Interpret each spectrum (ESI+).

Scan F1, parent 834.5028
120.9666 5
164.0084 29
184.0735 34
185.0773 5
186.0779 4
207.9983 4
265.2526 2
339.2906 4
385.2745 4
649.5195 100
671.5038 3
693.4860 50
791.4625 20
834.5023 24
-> Losses from the precursor: C2H8NO4P to 693.4860. Best ion formula, uncertain: C47H74NNaO8P+. Another ion of the same compound would help confirm this. It comes off at 16.7 min.

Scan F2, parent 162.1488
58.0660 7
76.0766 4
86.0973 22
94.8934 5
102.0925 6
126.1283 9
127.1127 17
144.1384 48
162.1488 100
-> Losses from the precursor: H2O to 144.1384, H2O + NH3 to 127.1127, 2 H2O to 126.1283. Best ion formula, uncertain: C8H20NO2+. This spectrum alone may not be enough to confirm it. It comes off at 16.7 min.

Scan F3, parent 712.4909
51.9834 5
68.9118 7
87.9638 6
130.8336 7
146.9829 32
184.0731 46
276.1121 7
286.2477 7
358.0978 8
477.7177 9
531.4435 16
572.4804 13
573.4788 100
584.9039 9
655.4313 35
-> Fragment formulas: 655.4313 C36H64O8P+, 572.4804 C33H67NO4P+. Best ion formula, uncertain: C39H71NO8P+. It comes off at 16.8 min.

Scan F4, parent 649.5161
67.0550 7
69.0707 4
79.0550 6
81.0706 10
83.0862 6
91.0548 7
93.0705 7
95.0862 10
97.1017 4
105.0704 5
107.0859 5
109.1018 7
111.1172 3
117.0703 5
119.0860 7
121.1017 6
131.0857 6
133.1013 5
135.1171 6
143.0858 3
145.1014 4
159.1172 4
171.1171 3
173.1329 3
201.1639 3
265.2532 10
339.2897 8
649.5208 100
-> Fragments: 265.2532 C18H33O+, 95.0862 C7H11+. C43H69O4+; most likely C43H70O5 as [M+H-H2O]+. No structure assigned. Class: Glycerolipids. It comes off at 16.8 min.

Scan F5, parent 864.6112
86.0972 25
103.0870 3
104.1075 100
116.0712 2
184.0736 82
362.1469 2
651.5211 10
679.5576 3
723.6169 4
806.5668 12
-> Assigned ions: 806.5668 C46H81NO8P+, 104.1075 C5H14NO+, 86.0972 C5H12N+. Best ion formula, uncertain: C49H87NO9P+. It comes off at 16.8 min.

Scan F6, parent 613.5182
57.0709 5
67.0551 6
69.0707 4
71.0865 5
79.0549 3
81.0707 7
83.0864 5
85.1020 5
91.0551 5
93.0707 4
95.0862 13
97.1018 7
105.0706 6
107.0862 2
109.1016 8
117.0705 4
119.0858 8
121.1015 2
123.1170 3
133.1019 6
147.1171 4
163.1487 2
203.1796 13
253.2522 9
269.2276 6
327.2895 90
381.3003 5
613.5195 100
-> Fragment formulas: 327.2895 C20H39O3+, 253.2522 C17H33O+, 203.1796 C15H23+, 119.0858 C9H11+, 109.1016 C8H13+, 95.0862 C7H11+. Best ion formula, uncertain: C40H69O4+. It comes off at 16.8 min.

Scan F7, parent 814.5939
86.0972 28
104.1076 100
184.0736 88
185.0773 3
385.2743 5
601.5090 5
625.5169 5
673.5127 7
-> Low-mass fragments fit 104.1076 C5H14NO+, 86.0972 C5H12N+. Possible markers: 104.1076 (choline). It comes off at 16.9 min.

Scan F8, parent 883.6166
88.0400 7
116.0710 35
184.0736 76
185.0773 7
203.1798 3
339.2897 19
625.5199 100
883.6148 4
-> Low-mass fragments fit 116.0710 C5H10NO2+, 88.0400 C3H6NO2+. It comes off at 17.0 min.

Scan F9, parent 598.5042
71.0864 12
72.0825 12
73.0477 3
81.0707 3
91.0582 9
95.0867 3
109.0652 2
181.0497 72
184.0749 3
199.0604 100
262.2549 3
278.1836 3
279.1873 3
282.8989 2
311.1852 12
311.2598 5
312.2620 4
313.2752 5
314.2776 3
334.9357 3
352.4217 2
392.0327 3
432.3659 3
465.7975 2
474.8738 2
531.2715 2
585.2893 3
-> Fragment formulas: 199.0604 C9H11O5+, 181.0497 C9H9O4+. Best ion formula, uncertain: C35H68NO6+. It comes off at 17.0 min.

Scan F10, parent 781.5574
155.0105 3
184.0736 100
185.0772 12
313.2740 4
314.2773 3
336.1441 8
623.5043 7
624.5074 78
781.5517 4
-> Best ion formula, uncertain: C44H79NO8P+. The selected precursor is its M+1 isotope peak. It comes off at 17.1 min.

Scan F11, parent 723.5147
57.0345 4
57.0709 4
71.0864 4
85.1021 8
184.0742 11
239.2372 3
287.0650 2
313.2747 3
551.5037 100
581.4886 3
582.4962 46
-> The ion is C38H76O10P+. A better scan would help confirm this. It comes off at 17.1 min.

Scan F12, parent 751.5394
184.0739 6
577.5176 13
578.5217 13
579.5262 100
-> Best ion formula, uncertain: C40H78O10P+. It comes off at 17.2 min.

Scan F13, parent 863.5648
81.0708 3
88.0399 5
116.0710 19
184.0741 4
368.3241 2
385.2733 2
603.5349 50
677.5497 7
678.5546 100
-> Best ion formula, uncertain: C48H81NO10P+. The selected precursor is its M+1 isotope peak. It comes off at 17.2 min.

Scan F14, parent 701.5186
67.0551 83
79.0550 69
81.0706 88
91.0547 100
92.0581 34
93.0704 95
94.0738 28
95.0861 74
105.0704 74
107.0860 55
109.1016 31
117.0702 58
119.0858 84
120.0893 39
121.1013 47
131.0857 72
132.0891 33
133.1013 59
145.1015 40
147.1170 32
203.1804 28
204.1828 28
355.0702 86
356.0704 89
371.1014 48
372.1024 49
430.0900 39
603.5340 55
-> Low-mass fragments fit 131.0857 C10H11+, 119.0858 C9H11+, 105.0704 C8H9+, 95.0861 C7H11+, 93.0704 C7H9+, 91.0547 C7H7+, 81.0706 C6H9+, 79.0550 C6H7+. Possible markers: 91.0547 (benzyl or tropylium). It comes off at 17.4 min.

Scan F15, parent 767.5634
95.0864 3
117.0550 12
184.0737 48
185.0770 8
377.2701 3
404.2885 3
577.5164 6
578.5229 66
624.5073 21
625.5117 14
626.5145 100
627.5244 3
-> Best ion formula, uncertain: C40H81NO10P+. The selected precursor is its M+1 isotope peak. It comes off at 17.4 min.

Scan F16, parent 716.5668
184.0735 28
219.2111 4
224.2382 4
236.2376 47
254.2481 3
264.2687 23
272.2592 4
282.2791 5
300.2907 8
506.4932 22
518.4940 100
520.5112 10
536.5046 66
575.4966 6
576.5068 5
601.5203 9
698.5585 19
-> Losses from the precursor: H2O to 698.5585, C6H12O6 to 536.5046. C40H78NO9+; most likely C40H77NO9 as [M+H]+. No structure assigned. A better scan would help confirm this. It comes off at 17.4 min.

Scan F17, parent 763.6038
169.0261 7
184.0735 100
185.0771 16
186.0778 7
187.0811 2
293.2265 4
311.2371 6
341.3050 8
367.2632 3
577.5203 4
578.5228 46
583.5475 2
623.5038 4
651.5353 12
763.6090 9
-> Likely the lipid PC 34:0 (C42H84NO8P, [M+H]+). The selected precursor is its M+1 isotope peak. It comes off at 17.6 min.

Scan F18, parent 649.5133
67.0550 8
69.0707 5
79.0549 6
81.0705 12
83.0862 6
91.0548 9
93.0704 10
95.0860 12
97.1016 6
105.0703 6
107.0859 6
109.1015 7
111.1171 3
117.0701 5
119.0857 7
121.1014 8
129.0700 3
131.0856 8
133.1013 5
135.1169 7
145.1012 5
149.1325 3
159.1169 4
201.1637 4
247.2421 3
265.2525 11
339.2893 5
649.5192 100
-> Low-mass fragments fit 131.0856 C10H11+, 121.1014 C9H13+, 119.0857 C9H11+, 109.1015 C8H13+, 95.0860 C7H11+, 93.0704 C7H9+, 91.0548 C7H7+, 81.0705 C6H9+. Possible markers: 91.0548 (benzyl or tropylium). It comes off at 17.6 min.

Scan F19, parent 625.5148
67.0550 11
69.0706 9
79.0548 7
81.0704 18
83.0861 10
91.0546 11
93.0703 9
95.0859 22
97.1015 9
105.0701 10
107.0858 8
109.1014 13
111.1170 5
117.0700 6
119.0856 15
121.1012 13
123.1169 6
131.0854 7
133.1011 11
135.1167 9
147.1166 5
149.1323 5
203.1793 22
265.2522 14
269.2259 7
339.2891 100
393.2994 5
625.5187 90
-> Low-mass fragments fit 133.1011 C10H13+, 121.1012 C9H13+, 119.0856 C9H11+, 109.1014 C8H13+, 95.0859 C7H11+, 91.0546 C7H7+, 81.0704 C6H9+, 67.0550 C5H7+. Candidate ion formulas, none certain: C36H69N2O6+ 0.44. It comes off at 17.7 min.

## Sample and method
Source: Mus musculus
MS platform: Q Exactive
Study design: LC-MS/MS data from mouse whole brain lipid extracts and lipid standard mixes were acquired to support FDR-controlled metabolite annotation for imaging mass spectrometry. The runs differ mainly in collision energy and sample type (brain extract vs standard mix).
Genotype: wild type
Extract: chloroform lipid extract, 3x diluted
Material: whole brain
Dataset: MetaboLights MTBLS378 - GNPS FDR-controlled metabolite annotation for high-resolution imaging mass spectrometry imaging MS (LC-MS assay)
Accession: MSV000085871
